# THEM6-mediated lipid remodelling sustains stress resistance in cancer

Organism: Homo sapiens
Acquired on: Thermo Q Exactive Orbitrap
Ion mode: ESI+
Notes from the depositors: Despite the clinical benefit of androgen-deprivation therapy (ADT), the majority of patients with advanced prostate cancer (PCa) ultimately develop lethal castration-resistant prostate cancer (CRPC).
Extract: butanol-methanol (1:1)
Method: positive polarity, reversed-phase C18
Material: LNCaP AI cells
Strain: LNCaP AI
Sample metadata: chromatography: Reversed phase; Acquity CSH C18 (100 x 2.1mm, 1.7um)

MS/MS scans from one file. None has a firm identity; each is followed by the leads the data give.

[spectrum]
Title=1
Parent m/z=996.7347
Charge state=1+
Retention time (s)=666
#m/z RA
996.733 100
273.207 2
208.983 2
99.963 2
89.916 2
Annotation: The ion is C54H103NNaO13+. Another ion of the same compound would help confirm this.

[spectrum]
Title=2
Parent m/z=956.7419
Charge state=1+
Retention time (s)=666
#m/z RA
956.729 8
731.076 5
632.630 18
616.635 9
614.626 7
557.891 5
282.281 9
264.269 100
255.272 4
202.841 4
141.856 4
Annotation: Tentatively the lipid Hex2Cer 42:1;O2 (C54H103NO13, [M+H-H2O]+). Another ion of the same compound would help confirm this.
Peak assignments: 264.269 C18H34N+; 282.281 C18H36NO+; 614.626 C42H80NO+

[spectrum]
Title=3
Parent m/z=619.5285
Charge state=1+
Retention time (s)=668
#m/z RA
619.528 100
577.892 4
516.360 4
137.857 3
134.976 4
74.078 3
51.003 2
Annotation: The ion is C37H72NaO5+. Another ion of the same compound would help confirm this.

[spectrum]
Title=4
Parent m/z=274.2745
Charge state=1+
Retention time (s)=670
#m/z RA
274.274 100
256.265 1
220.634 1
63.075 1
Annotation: Best ion formula, uncertain: C16H36NO2+. This scan alone may not settle the call.

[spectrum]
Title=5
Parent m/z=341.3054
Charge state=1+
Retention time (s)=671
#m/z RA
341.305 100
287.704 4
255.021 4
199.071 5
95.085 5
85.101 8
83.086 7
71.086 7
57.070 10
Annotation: Probably MG 18:0, C21H42O4, as [M+H-H2O]+.
Peak assignments: 57.070 C4H9+; 71.086 C5H11+; 83.086 C6H11+; 85.101 C6H13+; 95.085 C7H11+; 341.305 C21H41O3+ precursor

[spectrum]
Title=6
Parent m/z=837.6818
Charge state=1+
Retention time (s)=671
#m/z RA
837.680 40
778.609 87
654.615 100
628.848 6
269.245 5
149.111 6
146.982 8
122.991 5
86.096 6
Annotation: Probably SM 42:1;O2, C47H95N2O6P, as [M+Na]+.
Peak assignments: 86.096 C5H12N+; 146.982 C2H5NaO4P+; 654.615 C42H81NNaO2+; 778.609 C44H86NNaO6P+ (C3H9N lost); 837.680 C47H95N2NaO6P+ precursor

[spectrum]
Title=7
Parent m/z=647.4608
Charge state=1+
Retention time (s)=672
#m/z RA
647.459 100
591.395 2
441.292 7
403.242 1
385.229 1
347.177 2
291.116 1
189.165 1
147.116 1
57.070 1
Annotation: [M+H]+ of C42H63O3P; best candidate, uncertain: Irgafos 168, CC(C)(C)c1ccc(OP(Oc2ccc(C(C)(C)C)cc2C(C)(C)C)Oc2ccc(C(C)(C)C)cc2C(C)(C)C)c(C(C)(C)C)c1.
Peak assignments: 57.070 C4H9+; 147.116 C11H15+; 189.165 C14H21+; 291.116 C16H20O3P+; 347.177 C20H28O3P+; 403.242 C24H36O3P+; 591.395 C38H56O3P+ (C4H8 lost); 647.459 C42H64O3P+ precursor
Structure candidates for C42H63O3P [M+H]+, most likely first: 0.61 Irgafos 168, CC(C)(C)c1ccc(OP(Oc2ccc(C(C)(C)C)cc2C(C)(C)C)Oc2ccc(C(C)(C)C)cc2C(C)(C)C)c(C(C)(C)C)c1; 0.07 tris(3,5-ditert-butylphenyl) phosphite, CC(C)(C)c1cc(OP(Oc2cc(C(C)(C)C)cc(C(C)(C)C)c2)Oc2cc(C(C)(C)C)cc(C(C)(C)C)c2)cc(C(C)(C)C)c1; 0.32 other

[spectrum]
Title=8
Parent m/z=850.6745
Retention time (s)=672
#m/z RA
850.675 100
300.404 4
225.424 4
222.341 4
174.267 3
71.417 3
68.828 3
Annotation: Best ion formula, uncertain: C48H93NNaO9+. Another ion of the same compound would help confirm this.

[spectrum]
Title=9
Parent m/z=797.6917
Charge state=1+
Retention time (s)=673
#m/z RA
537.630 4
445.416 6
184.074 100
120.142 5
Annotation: Probably SM 42:1;O2, C47H95N2O6P, as [M+H-H2O]+.
Peak assignments: 184.074 C5H15NO4P+

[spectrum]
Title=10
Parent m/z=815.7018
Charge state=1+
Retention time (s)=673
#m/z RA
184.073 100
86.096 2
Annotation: C47H96N2O6P+; most likely C47H95N2O6P as [M+H]+. No structure assigned.
Peak assignments: 184.073 C5H15NO4P+

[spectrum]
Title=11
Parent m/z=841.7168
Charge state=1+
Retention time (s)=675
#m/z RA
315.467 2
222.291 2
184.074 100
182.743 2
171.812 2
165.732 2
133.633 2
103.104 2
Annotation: Tentatively the lipid SM 44:2;O2 (C49H97N2O6P, [M+H]+).
Peak assignments: 184.074 C5H15NO4P+

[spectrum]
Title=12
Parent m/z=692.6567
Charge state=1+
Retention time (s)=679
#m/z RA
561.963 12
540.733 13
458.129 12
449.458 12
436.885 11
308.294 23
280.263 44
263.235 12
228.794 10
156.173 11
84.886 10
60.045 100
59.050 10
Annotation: Best ion formula, uncertain: C44H86NO4+.
Peak assignments: 59.050 C3H7O+; 60.045 C2H6NO+; 280.263 C18H34NO+; 308.294 C20H38NO+

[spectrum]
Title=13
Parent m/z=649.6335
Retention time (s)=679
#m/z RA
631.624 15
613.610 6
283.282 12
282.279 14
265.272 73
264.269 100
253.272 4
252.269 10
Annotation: Lipid Cer 42:2;O2 (C42H81NO3, [M+H]+); chains and positions are not fixed. What was isolated is the M+1 isotope of that ion.

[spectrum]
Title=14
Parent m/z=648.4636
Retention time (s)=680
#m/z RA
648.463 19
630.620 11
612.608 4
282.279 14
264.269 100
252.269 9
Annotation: The ion is C42H64O3P+. What was isolated is the M+1 isotope of that ion.

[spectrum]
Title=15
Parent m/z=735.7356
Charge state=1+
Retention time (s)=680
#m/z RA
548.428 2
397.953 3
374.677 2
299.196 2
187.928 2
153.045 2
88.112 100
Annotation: Low-mass fragments fit 88.112 C5H14N+. Tentative formulas, best first: C47H95N2O3+, score 0.17. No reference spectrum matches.
